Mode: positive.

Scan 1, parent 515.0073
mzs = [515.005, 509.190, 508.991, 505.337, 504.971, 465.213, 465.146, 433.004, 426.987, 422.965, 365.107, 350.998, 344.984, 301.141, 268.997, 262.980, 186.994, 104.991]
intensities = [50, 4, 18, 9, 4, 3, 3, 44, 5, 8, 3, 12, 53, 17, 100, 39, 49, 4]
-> Likely salt cluster ion: C12H18O12Na7+. A better scan would help confirm this. Confidence 0.90. Observed at 24 s.

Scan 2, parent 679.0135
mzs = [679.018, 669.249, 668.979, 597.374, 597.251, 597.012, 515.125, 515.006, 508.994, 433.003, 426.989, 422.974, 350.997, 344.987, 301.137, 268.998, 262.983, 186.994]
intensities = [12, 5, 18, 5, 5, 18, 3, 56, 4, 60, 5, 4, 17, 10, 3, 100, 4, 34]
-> Likely salt cluster ion: C16H24O16Na9+. Confidence 0.87. Observed at 25 s.

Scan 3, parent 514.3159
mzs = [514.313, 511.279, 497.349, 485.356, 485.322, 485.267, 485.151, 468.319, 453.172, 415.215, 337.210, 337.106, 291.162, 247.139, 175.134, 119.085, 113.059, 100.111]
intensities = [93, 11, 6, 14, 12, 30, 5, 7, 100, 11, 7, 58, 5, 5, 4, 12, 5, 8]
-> Fragments with one fitting formula: 119.085 C9H11+, 100.111 C6H14N+. Formula: undetermined. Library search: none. Observed at 43 s.

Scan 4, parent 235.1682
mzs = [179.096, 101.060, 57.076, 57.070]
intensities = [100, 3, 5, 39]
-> Composition C15H23O2+; not identified further. A better scan would help confirm this. Observed at 5 s.

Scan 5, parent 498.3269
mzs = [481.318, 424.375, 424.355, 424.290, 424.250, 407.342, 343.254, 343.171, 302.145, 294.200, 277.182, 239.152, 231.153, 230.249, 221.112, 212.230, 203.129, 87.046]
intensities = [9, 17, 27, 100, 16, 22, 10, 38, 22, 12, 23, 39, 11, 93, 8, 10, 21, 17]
assignment = ["", "", "", "C24H42NO3S+ (loss of C3H6O2)", "C23H38NO4S+ (loss of C4H10O)", "", "", "", "", "", "", "", "", "C14H32NO+", "", "", "C10H19O4+", ""]
-> Ion formula probably C27H48NO5S+. This spectrum alone may not be enough to confirm it. Confidence 0.58. Observed at 48 s.

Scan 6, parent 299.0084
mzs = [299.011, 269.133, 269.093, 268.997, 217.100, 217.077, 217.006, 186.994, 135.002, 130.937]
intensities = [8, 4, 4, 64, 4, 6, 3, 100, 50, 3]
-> Precursor loses CH2O to 268.997. Tentative formulas, best first: C12H12ClN2OS2+, score 0.11; C7H12N2O7PS+, score 0.10. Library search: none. Observed at 23 s.

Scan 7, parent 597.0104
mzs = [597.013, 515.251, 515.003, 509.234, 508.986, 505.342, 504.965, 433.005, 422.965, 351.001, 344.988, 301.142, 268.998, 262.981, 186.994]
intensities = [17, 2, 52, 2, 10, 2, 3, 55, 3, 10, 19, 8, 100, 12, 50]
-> Likely salt cluster ion: C14H21O14Na8+. Confidence 0.87. Observed at 24 s.

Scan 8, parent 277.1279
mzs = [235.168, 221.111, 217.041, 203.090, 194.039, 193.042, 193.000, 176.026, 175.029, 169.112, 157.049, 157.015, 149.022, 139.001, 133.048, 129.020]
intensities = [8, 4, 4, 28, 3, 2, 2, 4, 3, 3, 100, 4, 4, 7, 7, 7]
assignment = ["", "", "", "C9H15O5+ (loss of C3H6O2)", "", "", "", "", "", "", "C7H9O4+", "", "C8H5O3+", "", "C5H9O4+", ""]
-> Likely Triethyl citrate, CCOC(=O)CC(O)(CC(=O)OCC)C(=O)OCC (C12H20O7, [M+H]+). Confidence 0.72. Observed at 31 s.
Ranked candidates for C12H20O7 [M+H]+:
  Triethyl citrate, CCOC(=O)CC(O)(CC(=O)OCC)C(=O)OCC 72%
  diethyl 3-hydroxy-3-(2-methoxyacetyl)pentanedioate, CCOC(=O)CC(O)(CC(=O)OCC)C(=O)COC 5%
  other 23%

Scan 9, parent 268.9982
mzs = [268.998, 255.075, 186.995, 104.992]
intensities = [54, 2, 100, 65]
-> Likely salt cluster ion: C6H9O6Na4+. A better scan would help confirm this. Confidence 0.95. Observed at 23 s.

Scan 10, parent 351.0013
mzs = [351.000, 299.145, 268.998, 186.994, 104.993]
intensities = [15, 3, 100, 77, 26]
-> Likely salt cluster ion: C8H12O8Na5+. Confidence 0.88. Observed at 23 s.

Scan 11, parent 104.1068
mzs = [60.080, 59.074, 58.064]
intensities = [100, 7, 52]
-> Precursor loses C2H6O to 58.064. Tentative formulas, best first: C5H14NO+, score 0.58. If C5H14NO+: peaks explained: 60.080 C3H10N+, 58.064 C3H8N+. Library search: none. Observed at 23 s.

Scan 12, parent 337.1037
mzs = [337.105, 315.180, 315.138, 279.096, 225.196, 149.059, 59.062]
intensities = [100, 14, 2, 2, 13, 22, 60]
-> Ion formula probably C18H18NaO5+. This ion alone may not settle the call. Observed at 41 s.

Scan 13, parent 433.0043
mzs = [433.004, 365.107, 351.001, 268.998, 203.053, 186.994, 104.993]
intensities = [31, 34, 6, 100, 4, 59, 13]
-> Likely salt cluster ion: C10H15O10Na6+. Confidence 0.83. Observed at 24 s.

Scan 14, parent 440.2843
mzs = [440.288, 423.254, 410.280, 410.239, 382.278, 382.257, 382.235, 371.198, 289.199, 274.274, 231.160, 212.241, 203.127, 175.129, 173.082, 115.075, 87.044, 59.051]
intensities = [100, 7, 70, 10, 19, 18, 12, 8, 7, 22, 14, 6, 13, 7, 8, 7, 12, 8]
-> Fragments with one fitting formula: 87.044 C4H7O2+. Formula: undetermined. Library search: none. Observed at 50 s.

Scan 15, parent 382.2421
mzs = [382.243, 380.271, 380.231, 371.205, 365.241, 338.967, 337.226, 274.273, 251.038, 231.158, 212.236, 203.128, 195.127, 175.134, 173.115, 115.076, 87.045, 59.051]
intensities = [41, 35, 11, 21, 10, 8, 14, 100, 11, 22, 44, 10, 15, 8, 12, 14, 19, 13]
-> Fragments with one fitting formula: 115.076 C6H11O2+, 87.045 C4H7O2+. Formula: undetermined. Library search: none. Observed at 49 s.

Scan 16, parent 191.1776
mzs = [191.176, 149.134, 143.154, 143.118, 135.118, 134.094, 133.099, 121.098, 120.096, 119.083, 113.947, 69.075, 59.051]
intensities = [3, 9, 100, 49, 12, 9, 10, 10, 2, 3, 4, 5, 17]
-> Composition C14H23+; not identified further. A better scan would help confirm this. Much of the strong signal is not assigned to this ion. Observed at 51 s.

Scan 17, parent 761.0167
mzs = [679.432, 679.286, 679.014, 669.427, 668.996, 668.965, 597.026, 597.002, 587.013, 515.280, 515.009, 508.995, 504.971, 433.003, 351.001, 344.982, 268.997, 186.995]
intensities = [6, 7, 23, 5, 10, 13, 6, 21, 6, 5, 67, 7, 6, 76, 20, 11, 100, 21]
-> Likely salt cluster ion: C18H27O18Na10+. Confidence 0.86. Observed at 25 s.

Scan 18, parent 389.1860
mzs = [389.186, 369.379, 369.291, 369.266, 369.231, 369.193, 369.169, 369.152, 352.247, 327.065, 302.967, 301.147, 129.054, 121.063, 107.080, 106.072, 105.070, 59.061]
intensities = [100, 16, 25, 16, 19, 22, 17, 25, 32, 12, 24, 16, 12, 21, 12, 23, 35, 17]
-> Fragments with one fitting formula: 107.080 C3H11N2O2+, 105.070 C8H9+, 59.061 C2H7N2+. Formula: undetermined. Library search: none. Observed at 34 s.

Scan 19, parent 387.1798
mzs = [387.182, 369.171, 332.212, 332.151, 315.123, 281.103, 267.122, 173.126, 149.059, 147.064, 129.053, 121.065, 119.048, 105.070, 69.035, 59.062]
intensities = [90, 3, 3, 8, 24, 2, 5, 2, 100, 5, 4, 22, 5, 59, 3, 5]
assignment = ["C22H27O6+ (precursor)", "", "", "", "C18H19O5+ (loss of C4H8O)", "", "C14H19O5+", "", "C9H9O2+", "C6H11O4+", "", "C8H9O+", "C8H7O+", "C8H9+", "", ""]
-> Ion formula probably C22H27O6+. Confidence 0.79. Observed at 39 s.

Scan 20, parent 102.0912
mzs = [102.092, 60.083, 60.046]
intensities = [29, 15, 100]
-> Ion formula probably C5H12NO+. Much of the strong signal is not assigned to this ion. Observed at 51 s.

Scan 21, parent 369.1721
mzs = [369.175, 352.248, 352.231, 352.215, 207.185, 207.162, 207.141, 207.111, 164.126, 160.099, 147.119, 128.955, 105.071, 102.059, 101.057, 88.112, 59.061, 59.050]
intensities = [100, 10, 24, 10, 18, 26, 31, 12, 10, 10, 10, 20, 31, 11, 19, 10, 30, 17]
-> Fragments with one fitting formula: 164.126 C7H18NO3+, 88.112 C5H14N+, 59.061 C2H7N2+, 59.050 C3H7O+. Formula: undetermined. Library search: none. Observed at 33 s.

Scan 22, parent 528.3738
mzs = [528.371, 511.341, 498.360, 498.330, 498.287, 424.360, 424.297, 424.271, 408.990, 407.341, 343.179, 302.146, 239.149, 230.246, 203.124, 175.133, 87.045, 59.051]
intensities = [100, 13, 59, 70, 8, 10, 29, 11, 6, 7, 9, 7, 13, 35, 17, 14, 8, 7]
assignment = ["C25H54NO10+ (precursor)", "", "C24H52NO9+ (loss of CH2O)", "C23H48NO10+ (loss of C2H6)", "", "", "", "", "", "", "", "C10H24NO9+", "C10H23O6+", "C14H32NO+", "", "C9H19O3+", "C4H7O2+", ""]
-> Ion formula probably C25H54NO10+. This spectrum alone may not be enough to confirm it. Confidence 0.68. Observed at 48 s.

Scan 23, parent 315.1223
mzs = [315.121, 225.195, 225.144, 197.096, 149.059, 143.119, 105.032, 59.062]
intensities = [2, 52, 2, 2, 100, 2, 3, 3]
assignment = ["C18H19O5+ (precursor)", "", "", "", "C9H9O2+", "", "", ""]
-> [M+H]+ of C18H18O5; best candidate, uncertain: Diethylene glycol dibenzoate, O=C(OCCOCCOC(=O)c1ccccc1)c1ccccc1. Confidence 0.52. Observed at 41 s.
Ranked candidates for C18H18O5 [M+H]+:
  Diethylene glycol dibenzoate, O=C(OCCOCCOC(=O)c1ccccc1)c1ccccc1 52%
  other 48%

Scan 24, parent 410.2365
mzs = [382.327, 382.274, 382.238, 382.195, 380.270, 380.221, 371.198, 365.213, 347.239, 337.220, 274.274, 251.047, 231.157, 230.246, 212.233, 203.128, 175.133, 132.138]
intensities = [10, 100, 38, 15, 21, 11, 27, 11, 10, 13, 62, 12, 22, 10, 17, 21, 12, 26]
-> Precursor loses CH3NO to 365.213. Fragments with one fitting formula: 132.138 C7H18NO+. Formula: undetermined. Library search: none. Observed at 50 s.

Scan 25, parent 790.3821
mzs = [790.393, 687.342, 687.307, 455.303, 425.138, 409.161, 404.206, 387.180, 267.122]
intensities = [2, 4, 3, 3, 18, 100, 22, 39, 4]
assignment = ["", "C37H51O12+", "", "", "C27H21O5+", "", "C22H30NO6+", "C22H27O6+", ""]
-> Ion formula probably C44H56NO12+. This ion alone may not settle the call. Confidence 0.50. Observed at 35 s.

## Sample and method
Organism: Mus musculus
This injection: run type: standard; method: QTOF positive mode; material: lipid standards
Data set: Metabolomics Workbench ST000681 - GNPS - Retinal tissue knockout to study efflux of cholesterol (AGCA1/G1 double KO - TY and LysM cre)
Keywords: Metabolomics Workbench, ST000681, MS analysis
Accession: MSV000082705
